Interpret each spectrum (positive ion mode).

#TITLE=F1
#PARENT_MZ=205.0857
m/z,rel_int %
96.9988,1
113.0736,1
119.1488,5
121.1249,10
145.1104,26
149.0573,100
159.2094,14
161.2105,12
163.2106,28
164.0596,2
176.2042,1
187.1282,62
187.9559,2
Ion formula probably C12H13O3+. A better scan would help confirm this. Some main peaks are unassigned, so the spectrum may be mixed. Elutes at 496 s.

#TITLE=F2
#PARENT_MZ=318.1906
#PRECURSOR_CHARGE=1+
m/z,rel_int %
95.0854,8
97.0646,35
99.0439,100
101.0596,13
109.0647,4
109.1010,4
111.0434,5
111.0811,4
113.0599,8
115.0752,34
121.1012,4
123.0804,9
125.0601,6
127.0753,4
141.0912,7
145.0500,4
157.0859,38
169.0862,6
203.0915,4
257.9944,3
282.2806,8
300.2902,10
Likely formula C15H24O6 ([M+NH4]+, ion C15H28NO6+). Elutes at 496 s.
Ranked candidates for C15H24O6 [M+NH4]+: CC=COC1C(C2COC(C)(C)O2)OC2OC(C)(C)OC21, p=11%; something else, p=89%
Peak assignments: 95.0854 C7H11+; 97.0646 C6H9O+; 99.0439 C5H7O2+; 101.0596 C5H9O2+; 109.0647 C7H9O+; 109.1010 C8H13+; 111.0434 C6H7O2+; 111.0811 C7H11O+; 113.0599 C6H9O2+; 115.0752 C6H11O2+; 121.1012 C9H13+; 123.0804 C8H11O+; 125.0601 C7H9O2+; 127.0753 C7H11O2+; 141.0912 C8H13O2+; 157.0859 C8H13O3+; 169.0862 C9H13O3+

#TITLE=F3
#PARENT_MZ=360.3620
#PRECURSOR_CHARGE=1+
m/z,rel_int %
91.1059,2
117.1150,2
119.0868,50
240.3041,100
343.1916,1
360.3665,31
Composition C25H46N+; not identified further. A better scan would help confirm this. Some main peaks are unassigned, so the spectrum may be mixed. Elutes at 499 s.

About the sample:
Source: Homo sapiens
Acquired on: LTQ Orbitrap Velos
Preparation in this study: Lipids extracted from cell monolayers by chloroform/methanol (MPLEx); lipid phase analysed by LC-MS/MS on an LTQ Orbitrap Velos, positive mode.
Time: 72 h
Method: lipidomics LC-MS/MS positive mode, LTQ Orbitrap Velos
Material: hepatocarcinoma cell line cells
Extract: chloroform/methanol lipid phase (MPLEx)
Treatment: mock infection (no virus)
Title: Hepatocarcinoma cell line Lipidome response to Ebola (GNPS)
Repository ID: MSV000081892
